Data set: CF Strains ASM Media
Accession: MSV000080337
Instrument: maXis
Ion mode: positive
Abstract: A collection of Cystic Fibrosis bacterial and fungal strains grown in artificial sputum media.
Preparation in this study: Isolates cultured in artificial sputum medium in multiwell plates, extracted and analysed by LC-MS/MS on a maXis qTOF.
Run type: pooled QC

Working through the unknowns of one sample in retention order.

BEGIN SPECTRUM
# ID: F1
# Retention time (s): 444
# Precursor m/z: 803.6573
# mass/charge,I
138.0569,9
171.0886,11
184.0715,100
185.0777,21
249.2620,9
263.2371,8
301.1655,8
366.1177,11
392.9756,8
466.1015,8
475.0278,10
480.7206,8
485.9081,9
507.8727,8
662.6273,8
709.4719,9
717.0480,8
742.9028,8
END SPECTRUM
Ion formula probably C45H92N2O7P+.

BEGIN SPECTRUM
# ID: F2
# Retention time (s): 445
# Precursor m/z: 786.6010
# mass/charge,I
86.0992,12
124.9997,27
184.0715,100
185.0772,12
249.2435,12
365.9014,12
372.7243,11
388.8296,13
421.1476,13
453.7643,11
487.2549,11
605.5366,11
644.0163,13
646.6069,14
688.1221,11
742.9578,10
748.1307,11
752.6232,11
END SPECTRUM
Ion formula C44H85NO8P+; adduct and structure open.

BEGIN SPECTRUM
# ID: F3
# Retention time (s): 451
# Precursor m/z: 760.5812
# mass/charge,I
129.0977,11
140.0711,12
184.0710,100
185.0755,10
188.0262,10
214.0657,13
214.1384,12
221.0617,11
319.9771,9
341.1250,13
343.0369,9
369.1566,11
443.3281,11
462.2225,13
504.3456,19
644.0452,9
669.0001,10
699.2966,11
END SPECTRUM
Ion formula probably C42H83NO8P+.

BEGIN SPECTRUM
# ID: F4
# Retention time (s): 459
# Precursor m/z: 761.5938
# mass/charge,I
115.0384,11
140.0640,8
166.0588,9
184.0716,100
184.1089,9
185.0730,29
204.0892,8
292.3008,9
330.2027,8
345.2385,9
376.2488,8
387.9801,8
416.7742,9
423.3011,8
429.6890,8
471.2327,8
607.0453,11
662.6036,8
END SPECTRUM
Ion formula probably C42H83NO8P+. The selected precursor is its M+1 isotope peak. Confidence 0.61.

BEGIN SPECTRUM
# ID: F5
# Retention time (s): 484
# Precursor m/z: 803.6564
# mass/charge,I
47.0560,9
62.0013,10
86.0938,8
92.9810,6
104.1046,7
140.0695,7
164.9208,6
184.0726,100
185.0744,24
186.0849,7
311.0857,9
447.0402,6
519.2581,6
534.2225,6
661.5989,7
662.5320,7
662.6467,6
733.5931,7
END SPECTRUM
Ion formula C45H92N2O7P+; adduct and structure open. This scan alone may not settle the call. Confidence 0.94.

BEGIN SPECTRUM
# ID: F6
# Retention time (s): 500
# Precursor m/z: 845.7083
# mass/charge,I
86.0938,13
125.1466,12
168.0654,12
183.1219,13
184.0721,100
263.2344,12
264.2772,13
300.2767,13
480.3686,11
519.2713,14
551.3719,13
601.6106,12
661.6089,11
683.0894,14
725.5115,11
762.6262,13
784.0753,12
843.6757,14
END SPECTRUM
Tentatively the lipid PC O-40:2 (C48H94NO7P, [M+NH4]+).

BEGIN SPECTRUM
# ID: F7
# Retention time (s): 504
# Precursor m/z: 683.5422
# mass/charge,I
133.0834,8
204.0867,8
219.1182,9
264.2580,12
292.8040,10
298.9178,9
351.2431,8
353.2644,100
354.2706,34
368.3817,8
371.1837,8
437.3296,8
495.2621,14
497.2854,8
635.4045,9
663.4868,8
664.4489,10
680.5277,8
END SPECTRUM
Ion formula C38H76NaO8+; adduct and structure open. This scan alone may not settle the call. Confidence 0.97.

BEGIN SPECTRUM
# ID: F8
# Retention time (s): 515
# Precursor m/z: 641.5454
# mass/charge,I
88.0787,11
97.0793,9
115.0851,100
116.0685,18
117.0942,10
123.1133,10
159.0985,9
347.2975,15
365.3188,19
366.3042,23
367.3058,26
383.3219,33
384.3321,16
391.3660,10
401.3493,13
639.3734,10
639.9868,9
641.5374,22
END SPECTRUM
Ion formula probably C37H73N2O6+. This spectrum alone may not be enough to confirm it.

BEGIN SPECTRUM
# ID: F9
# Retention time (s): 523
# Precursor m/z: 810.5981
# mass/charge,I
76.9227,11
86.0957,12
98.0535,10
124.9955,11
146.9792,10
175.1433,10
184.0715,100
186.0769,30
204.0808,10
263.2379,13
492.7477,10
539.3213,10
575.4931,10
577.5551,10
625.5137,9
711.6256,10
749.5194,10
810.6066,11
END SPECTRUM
Likely the lipid PC 38:4 (C46H84NO8P, [M+H]+). Confidence 0.74.

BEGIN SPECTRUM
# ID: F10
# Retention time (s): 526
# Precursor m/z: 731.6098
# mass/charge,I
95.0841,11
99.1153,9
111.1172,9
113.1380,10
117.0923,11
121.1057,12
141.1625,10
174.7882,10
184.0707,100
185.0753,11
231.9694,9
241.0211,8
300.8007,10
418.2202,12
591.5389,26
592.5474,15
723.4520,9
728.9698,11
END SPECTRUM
Ion formula probably C41H84N2O6P+.

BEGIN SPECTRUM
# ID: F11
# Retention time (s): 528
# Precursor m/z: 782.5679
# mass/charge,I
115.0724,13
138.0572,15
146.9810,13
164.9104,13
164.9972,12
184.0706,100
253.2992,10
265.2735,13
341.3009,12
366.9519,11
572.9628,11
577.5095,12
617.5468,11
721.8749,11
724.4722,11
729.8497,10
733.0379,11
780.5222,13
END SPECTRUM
Ion formula probably C44H81NO8P+.

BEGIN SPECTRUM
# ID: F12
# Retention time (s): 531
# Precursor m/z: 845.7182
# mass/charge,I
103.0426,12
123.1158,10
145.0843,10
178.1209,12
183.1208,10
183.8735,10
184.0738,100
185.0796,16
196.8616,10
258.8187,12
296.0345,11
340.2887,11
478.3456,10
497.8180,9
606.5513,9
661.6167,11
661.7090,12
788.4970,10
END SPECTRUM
Tentatively the lipid PC O-40:2 (C48H94NO7P, [M+NH4]+). This scan alone may not settle the call. Confidence 0.69.

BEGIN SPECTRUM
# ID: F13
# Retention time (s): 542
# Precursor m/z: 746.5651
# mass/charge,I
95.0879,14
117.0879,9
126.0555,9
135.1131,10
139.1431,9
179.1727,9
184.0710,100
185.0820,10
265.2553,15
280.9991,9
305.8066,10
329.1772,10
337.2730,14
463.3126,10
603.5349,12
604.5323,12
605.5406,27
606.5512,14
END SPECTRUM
Ion formula probably C41H81NO8P+.

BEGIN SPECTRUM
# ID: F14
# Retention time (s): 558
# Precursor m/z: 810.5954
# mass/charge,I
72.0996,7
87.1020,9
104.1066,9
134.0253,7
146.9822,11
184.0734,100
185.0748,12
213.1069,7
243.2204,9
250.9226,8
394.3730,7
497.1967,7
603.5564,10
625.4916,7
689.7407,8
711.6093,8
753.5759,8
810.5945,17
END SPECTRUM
Likely the lipid PC 38:4 (C46H84NO8P, [M+H]+). Confidence 0.74.

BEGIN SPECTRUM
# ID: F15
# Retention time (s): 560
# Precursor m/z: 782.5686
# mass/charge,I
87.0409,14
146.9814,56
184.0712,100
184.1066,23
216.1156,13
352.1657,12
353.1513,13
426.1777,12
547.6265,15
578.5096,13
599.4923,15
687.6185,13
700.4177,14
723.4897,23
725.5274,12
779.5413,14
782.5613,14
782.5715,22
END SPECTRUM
Ion formula probably C44H81NO8P+.
